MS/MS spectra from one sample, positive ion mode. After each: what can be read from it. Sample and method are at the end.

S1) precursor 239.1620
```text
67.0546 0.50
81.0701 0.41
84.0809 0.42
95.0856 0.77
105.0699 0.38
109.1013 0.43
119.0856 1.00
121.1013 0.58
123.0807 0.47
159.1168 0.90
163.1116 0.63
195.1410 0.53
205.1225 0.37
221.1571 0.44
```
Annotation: No formula scored well. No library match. Observed at 2.9 min.

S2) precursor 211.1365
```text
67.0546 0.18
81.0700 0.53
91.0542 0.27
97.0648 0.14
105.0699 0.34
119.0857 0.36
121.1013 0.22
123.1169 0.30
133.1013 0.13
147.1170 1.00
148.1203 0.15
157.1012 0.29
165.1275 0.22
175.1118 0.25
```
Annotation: Fragments with one fitting formula: 157.1012 C12H13+. No formula scored well. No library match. Observed at 2.9 min.

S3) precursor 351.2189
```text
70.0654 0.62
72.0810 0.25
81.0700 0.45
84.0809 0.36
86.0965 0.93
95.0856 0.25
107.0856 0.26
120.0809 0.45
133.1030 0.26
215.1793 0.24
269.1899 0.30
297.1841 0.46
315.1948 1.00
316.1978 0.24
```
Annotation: Fragments with one fitting formula: 120.0809 C8H10N+, 107.0856 C8H11+, 95.0856 C7H11+, 86.0965 C5H12N+, 84.0809 C5H10N+, 81.0700 C6H9+, 72.0810 C4H10N+, 70.0654 C4H8N+. Often a marker: 120.0809 (phenylalanine immonium), 86.0965 (leucine or isoleucine immonium), 84.0809 (lysine or pipecolate immonium); isomers are possible. No formula scored well. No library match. Observed at 2.9 min.

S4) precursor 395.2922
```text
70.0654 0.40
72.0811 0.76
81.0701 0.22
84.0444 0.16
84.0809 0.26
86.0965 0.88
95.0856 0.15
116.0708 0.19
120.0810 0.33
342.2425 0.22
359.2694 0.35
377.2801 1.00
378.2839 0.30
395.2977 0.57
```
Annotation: Neutral losses: H2O to 377.2801, 2 H2O to 359.2694. Fragments with one fitting formula: 120.0810 C8H10N+, 116.0708 C5H10NO2+, 95.0856 C7H11+, 86.0965 C5H12N+, 84.0809 C5H10N+, 84.0444 C4H6NO+, 81.0701 C6H9+, 72.0811 C4H10N+, 70.0654 C4H8N+. Often a marker: 120.0810 (phenylalanine immonium), 86.0965 (leucine or isoleucine immonium), 84.0809 (lysine or pipecolate immonium); isomers are possible. Formula candidates: C22H39N2O4+, score 0.31. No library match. Observed at 2.9 min.

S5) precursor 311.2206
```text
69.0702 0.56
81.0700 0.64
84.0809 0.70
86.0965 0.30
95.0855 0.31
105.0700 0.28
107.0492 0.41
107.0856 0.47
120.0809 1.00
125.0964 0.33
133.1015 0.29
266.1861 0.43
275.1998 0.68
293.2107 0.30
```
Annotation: Neutral losses: H2O to 293.2107, 2 H2O to 275.1998. Fragments with one fitting formula: 133.1015 C10H13+, 120.0809 C8H10N+, 107.0856 C8H11+, 105.0700 C8H9+, 95.0855 C7H11+, 86.0965 C5H12N+, 84.0809 C5H10N+, 81.0700 C6H9+, 69.0702 C5H9+. Often a marker: 120.0809 (phenylalanine immonium), 86.0965 (leucine or isoleucine immonium), 84.0809 (lysine or pipecolate immonium); isomers are possible. No formula scored well. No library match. Observed at 2.9 min.

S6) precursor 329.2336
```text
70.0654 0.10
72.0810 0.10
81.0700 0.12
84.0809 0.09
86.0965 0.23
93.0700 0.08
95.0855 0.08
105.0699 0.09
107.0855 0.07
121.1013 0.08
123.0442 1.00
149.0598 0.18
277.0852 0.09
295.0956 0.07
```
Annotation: Fragments with one fitting formula: 107.0855 C8H11+, 105.0699 C8H9+, 95.0855 C7H11+, 93.0700 C7H9+, 86.0965 C5H12N+, 84.0809 C5H10N+, 81.0700 C6H9+, 72.0810 C4H10N+, 70.0654 C4H8N+. Often a marker: 86.0965 (leucine or isoleucine immonium); isomers are possible. No formula scored well. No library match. Observed at 2.9 min.

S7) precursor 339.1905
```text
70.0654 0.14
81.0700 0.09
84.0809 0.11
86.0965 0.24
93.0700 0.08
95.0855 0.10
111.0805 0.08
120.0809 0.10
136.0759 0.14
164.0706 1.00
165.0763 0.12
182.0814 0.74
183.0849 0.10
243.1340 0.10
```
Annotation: Fragments with one fitting formula: 120.0809 C8H10N+, 95.0855 C7H11+, 93.0700 C7H9+, 86.0965 C5H12N+, 84.0809 C5H10N+, 81.0700 C6H9+, 70.0654 C4H8N+. Often a marker: 86.0965 (leucine or isoleucine immonium); isomers are possible. Formula candidates: C17H27N2O5+, score 0.38. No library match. Observed at 2.9 min.

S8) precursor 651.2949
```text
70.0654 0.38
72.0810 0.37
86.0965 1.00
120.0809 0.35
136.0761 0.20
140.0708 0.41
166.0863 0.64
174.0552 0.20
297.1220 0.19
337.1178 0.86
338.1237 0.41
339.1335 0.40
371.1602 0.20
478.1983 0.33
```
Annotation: Fragments with one fitting formula: 120.0809 C8H10N+, 86.0965 C5H12N+, 72.0810 C4H10N+, 70.0654 C4H8N+. Often a marker: 120.0809 (phenylalanine immonium), 86.0965 (leucine or isoleucine immonium), 70.0654 (proline immonium); isomers are possible. No formula scored well. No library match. Observed at 2.9 min.

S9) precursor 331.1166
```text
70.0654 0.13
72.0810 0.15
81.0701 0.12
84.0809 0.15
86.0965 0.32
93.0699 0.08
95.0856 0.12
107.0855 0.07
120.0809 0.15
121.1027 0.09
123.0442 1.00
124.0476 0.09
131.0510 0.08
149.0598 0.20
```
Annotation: Fragments with one fitting formula: 120.0809 C8H10N+, 107.0855 C8H11+, 95.0856 C7H11+, 93.0699 C7H9+, 86.0965 C5H12N+, 84.0809 C5H10N+, 81.0701 C6H9+, 72.0810 C4H10N+, 70.0654 C4H8N+. Often a marker: 120.0809 (phenylalanine immonium), 86.0965 (leucine or isoleucine immonium); isomers are possible. No formula scored well. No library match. Observed at 2.9 min.

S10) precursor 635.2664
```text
70.0654 0.60 C4H8N+
72.0810 0.40 C4H10N+
84.0445 0.13 C4H6NO+
84.0809 0.19 C5H10N+
86.0965 1.00 C5H12N+
120.0809 0.35 C8H10N+
129.1024 0.15 C6H13N2O+
136.0758 0.14 C8H10NO+
140.0708 0.36 C7H10NO2+
148.0758 0.38 C9H10NO+
183.1491 0.13 C10H19N2O+
287.1380 0.38
305.1487 0.73
306.1519 0.13
```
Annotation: Best ion formula, uncertain: C26H48N2NaO10S2+. Another ion of the same compound would help confirm this. Observed at 3.0 min.

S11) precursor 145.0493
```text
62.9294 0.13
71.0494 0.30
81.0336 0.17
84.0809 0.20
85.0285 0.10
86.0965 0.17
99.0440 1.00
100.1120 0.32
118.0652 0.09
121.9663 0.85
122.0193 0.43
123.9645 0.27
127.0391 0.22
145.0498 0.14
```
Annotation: Neutral losses: H2O to 127.0391, CH2O2 to 99.0440, CH2O2 + H2O to 81.0336, C2H2O3 to 71.0494. Fragments with one fitting formula: 85.0285 C4H5O2+. No formula scored well. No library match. Observed at 3.0 min.

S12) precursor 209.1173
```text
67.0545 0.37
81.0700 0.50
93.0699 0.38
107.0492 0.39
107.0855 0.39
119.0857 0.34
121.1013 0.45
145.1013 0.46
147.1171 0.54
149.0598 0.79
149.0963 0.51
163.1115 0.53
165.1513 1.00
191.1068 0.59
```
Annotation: Neutral losses: H2O to 191.1068, CH2O2 to 163.1115, C2H4O2 to 149.0963, CH2O2 + H2O to 145.1013. Fragments with one fitting formula: 147.1171 C11H15+, 145.1013 C11H13+, 119.0857 C9H11+, 107.0855 C8H11+, 93.0699 C7H9+, 81.0700 C6H9+, 67.0545 C5H7+. No formula scored well. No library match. Observed at 3.0 min.

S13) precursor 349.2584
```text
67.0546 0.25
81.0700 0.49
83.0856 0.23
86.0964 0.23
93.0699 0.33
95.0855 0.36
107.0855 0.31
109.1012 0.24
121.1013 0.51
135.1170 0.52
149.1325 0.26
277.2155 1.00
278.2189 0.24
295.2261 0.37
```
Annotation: Neutral losses: 3 H2O to 295.2261. Fragments with one fitting formula: 149.1325 C11H17+, 135.1170 C10H15+, 109.1012 C8H13+, 107.0855 C8H11+, 95.0855 C7H11+, 93.0699 C7H9+, 86.0964 C5H12N+, 83.0856 C6H11+, 81.0700 C6H9+, 67.0546 C5H7+. Often a marker: 86.0964 (leucine or isoleucine immonium); isomers are possible. No formula scored well. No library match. Observed at 3.0 min.

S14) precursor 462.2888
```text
56.0500 0.10 C3H6N+
70.0654 0.03
86.0965 0.12 C5H12N+
97.1012 0.05 C7H13+
99.0804 0.03
102.0550 0.06 C4H8NO2+
104.0529 0.43 C4H10NS+
120.0809 0.05 C8H10N+
125.0963 0.06 C8H13O+
133.0320 0.46 C5H9O2S+
150.0584 1.00 C5H12NO2S+
151.0620 0.06
152.0537 0.03
189.1122 0.04
```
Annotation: Best ion formula, uncertain: C23H44NO6S+. Observed at 3.0 min.

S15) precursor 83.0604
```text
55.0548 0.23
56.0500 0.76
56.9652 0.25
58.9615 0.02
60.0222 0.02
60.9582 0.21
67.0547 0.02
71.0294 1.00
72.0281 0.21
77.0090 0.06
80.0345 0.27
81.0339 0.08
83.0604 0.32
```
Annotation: Ion formula C4H7N2+; adduct and structure open. A better scan would help confirm this. Some main peaks are unassigned, so the spectrum may be mixed. Observed at 3.0 min.

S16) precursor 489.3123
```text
56.0499 0.05 C3H6N+
70.0654 0.20 C4H8N+
72.0810 0.15 C4H10N+
84.0808 0.07 C5H10N+
86.0965 1.00 C5H12N+
104.0528 0.26 C4H10NS+
116.0707 0.17 C5H10NO2+
120.0809 0.25 C8H10N+
199.1807 0.27 C11H23N2O+
227.1752 0.19 C12H23N2O2+
229.1547 0.11 C11H21N2O3+
233.1648 0.22 C14H21N2O+
261.1594 0.19 C15H21N2O2+
263.1454 0.19
```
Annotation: Best ion formula, uncertain: C23H45N4O5S+. Observed at 3.0 min.

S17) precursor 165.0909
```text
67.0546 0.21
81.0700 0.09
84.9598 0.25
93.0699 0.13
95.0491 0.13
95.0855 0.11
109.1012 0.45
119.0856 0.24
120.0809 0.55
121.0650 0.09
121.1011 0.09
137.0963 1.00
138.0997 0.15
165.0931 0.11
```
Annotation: Neutral losses: CO to 137.0963, CH2O2 to 119.0856. Fragments with one fitting formula: 120.0809 C8H10N+, 119.0856 C9H11+, 109.1012 C8H13+, 95.0855 C7H11+, 93.0699 C7H9+, 81.0700 C6H9+, 67.0546 C5H7+. Often a marker: 120.0809 (phenylalanine immonium); isomers are possible. No formula scored well. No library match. Observed at 3.0 min.

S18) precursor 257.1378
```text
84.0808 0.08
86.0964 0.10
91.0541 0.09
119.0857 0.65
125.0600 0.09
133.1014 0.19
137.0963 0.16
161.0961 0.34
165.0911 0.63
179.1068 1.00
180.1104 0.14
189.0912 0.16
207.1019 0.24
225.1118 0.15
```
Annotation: Neutral losses: CH4O to 225.1118. Fragments with one fitting formula: 133.1014 C10H13+, 119.0857 C9H11+, 91.0541 C7H7+, 86.0964 C5H12N+, 84.0808 C5H10N+. No formula scored well. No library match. Observed at 3.0 min.

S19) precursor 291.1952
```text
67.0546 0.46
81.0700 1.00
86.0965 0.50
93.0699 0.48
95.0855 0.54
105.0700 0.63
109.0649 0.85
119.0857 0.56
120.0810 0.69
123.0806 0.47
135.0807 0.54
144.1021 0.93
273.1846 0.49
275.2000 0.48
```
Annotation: Neutral losses: H2O to 273.1846. Fragments with one fitting formula: 119.0857 C9H11+, 105.0700 C8H9+, 95.0855 C7H11+, 93.0699 C7H9+, 86.0965 C5H12N+, 81.0700 C6H9+, 67.0546 C5H7+. Often a marker: 86.0965 (leucine or isoleucine immonium); isomers are possible. No formula scored well. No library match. Observed at 3.0 min.

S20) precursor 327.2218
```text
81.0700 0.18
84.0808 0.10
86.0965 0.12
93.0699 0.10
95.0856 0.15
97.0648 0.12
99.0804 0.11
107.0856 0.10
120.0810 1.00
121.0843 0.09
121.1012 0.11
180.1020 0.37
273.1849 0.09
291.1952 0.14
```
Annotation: Fragments with one fitting formula: 120.0810 C8H10N+, 107.0856 C8H11+, 95.0856 C7H11+, 93.0699 C7H9+, 86.0965 C5H12N+, 84.0808 C5H10N+, 81.0700 C6H9+. Often a marker: 120.0810 (phenylalanine immonium); isomers are possible. No formula scored well. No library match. Observed at 3.0 min.

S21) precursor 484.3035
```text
70.0654 0.15 C4H8N+
72.0810 0.11 C4H10N+
84.0809 0.08 C5H10N+
86.0965 0.30 C5H12N+
95.0614 0.06 C5H7N2+
110.0714 0.48 C5H8N3+
112.0870 0.05 C5H10N3+
120.0809 0.23 C8H10N+
156.0768 0.33 C6H10N3O2+
420.2854 0.09 C23H38N3O4+ (loss of CH2O2 + H2O)
438.2970 0.12 C23H40N3O5+ (loss of CH2O2)
466.2914 0.16 C24H40N3O6+ (loss of H2O)
467.2951 0.06
484.3022 1.00 C24H42N3O7+ precursor
```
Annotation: Best ion formula, uncertain: C24H42N3O7+. A better scan would help confirm this. Observed at 3.0 min.

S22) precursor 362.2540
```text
81.0700 0.59 C6H9+
86.0964 0.38
93.0699 0.36 C7H9+
95.0855 0.39 C7H11+
97.0648 0.32 C6H9O+
107.0855 0.42 C8H11+
109.1012 0.29 C8H13+
120.0810 0.27
121.1014 0.46
125.0977 0.27
137.0963 0.35 C9H13O+
273.1846 0.46 C18H25O2+ (loss of H11NO4)
291.1948 1.00 C18H27O3+ (loss of H9NO3)
309.2056 0.48 C18H29O4+ (loss of 2 H2O + NH3)
```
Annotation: Best ion formula, uncertain: C18H36NO6+. Observed at 3.1 min.

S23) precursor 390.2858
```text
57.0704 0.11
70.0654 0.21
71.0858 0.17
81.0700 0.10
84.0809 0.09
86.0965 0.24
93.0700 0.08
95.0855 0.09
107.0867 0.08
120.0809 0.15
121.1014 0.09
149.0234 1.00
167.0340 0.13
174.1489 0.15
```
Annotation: Fragments with one fitting formula: 120.0809 C8H10N+, 107.0867 C8H11+, 95.0855 C7H11+, 93.0700 C7H9+, 86.0965 C5H12N+, 84.0809 C5H10N+, 81.0700 C6H9+, 71.0858 C5H11+, 70.0654 C4H8N+, 57.0704 C4H9+. Often a marker: 86.0965 (leucine or isoleucine immonium), 70.0654 (proline immonium); isomers are possible. No formula scored well. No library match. Observed at 3.1 min.

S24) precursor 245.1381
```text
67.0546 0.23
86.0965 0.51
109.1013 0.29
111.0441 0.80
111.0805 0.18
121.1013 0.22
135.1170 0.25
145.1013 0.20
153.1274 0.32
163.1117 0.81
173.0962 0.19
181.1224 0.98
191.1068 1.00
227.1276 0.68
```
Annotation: Neutral losses: H2O to 227.1276, 3 H2O to 191.1068, CH2O2 + H2O to 181.1224. Fragments with one fitting formula: 135.1170 C10H15+, 109.1013 C8H13+, 86.0965 C5H12N+, 67.0546 C5H7+. Often a marker: 86.0965 (leucine or isoleucine immonium); isomers are possible. Formula candidates: C13H17N4O+, score 0.10. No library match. Observed at 3.1 min.

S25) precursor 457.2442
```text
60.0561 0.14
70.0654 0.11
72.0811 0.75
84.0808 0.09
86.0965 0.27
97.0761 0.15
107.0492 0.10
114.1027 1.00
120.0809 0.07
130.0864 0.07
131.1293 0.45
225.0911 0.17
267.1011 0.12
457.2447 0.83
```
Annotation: Fragments with one fitting formula: 131.1293 C5H15N4+, 120.0809 C8H10N+, 97.0761 C5H9N2+, 86.0965 C5H12N+, 84.0808 C5H10N+, 72.0811 C4H10N+, 70.0654 C4H8N+. Often a marker: 86.0965 (leucine or isoleucine immonium); isomers are possible. Formula candidates: C24H33N4O5+, score 0.38. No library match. Observed at 3.1 min.

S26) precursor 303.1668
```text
81.0700 0.04
86.0965 0.04 C5H12N+
95.0855 0.04
109.1014 0.04
120.0810 0.03
121.1014 0.05
124.0759 0.19 C7H10NO+ (loss of C10H13NO2)
138.0917 0.04
180.1021 1.00 C10H14NO2+ (loss of C7H9NO)
181.1058 0.10
227.1312 0.04
229.1335 0.03
257.1282 0.15 C15H17N2O2+ (loss of C2H6O)
285.1226 0.04
```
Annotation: Likely formula C17H22N2O3 ([M+H]+, ion C17H23N2O3+). Observed at 3.1 min.

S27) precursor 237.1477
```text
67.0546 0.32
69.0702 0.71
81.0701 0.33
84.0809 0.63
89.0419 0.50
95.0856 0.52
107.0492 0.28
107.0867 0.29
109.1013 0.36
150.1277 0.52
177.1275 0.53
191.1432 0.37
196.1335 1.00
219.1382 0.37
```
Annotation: Neutral losses: H2O to 219.1382, CH2O2 to 191.1432, C2H4O2 to 177.1275. Fragments with one fitting formula: 109.1013 C8H13+, 107.0867 C8H11+, 95.0856 C7H11+, 84.0809 C5H10N+, 81.0701 C6H9+, 69.0702 C5H9+, 67.0546 C5H7+. Often a marker: 84.0809 (lysine or pipecolate immonium); isomers are possible. No formula scored well. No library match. Observed at 3.1 min.

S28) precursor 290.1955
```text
69.0701 0.41 C5H9+
81.0700 1.00 C6H9+
93.0699 0.56 C7H9+ (loss of C7H19NO5)
95.0855 0.64 C7H11+ (loss of C7H17NO5)
105.0700 0.47 C8H9+ (loss of C6H19NO5)
107.0856 0.47 C8H11+ (loss of C6H17NO5)
109.0649 0.65 C7H9O+ (loss of C7H19NO4)
119.0858 0.49 C9H11+ (loss of C5H17NO5)
121.0650 0.44 C8H9O+ (loss of C6H19NO4)
131.0858 0.48 C10H11+ (loss of C4H17NO5)
135.0806 0.45 C9H11O+ (loss of C5H17NO4)
145.1015 0.43 C11H13+ (loss of C3H15NO5)
147.0826 0.42
273.1847 0.84
```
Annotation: Best ion formula, uncertain: C14H28NO5+. A better scan would help confirm this. Observed at 3.1 min.

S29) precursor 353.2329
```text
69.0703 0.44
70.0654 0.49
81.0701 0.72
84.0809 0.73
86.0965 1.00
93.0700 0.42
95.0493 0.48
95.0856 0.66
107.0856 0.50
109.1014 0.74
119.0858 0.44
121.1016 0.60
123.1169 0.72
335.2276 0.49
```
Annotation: Fragments with one fitting formula: 123.1169 C9H15+, 119.0858 C9H11+, 109.1014 C8H13+, 107.0856 C8H11+, 95.0856 C7H11+, 93.0700 C7H9+, 86.0965 C5H12N+, 84.0809 C5H10N+, 81.0701 C6H9+, 70.0654 C4H8N+, 69.0703 C5H9+. Often a marker: 86.0965 (leucine or isoleucine immonium), 84.0809 (lysine or pipecolate immonium), 70.0654 (proline immonium); isomers are possible. Formula candidates: C21H29N4O+, score 0.12. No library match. Observed at 3.1 min.

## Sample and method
Sample origin: Mus musculus
Mass spectrometer: Q-Exactive
Preparation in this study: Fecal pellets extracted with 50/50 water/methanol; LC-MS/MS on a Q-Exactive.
Latitude and longitude as deposited: 32.84 N, 117.26 W
Setting: In chamber
Extract: 50/50 water/methanol
Dose: 6 weeks
Genotype: LDLR knockout
Material: feces
Treatment: intermittent hypoxia (IHH)
Time: collection 1
Medium: high-fat diet
Cage: 6
Study: Mouse Fecal Metabolites
MassIVE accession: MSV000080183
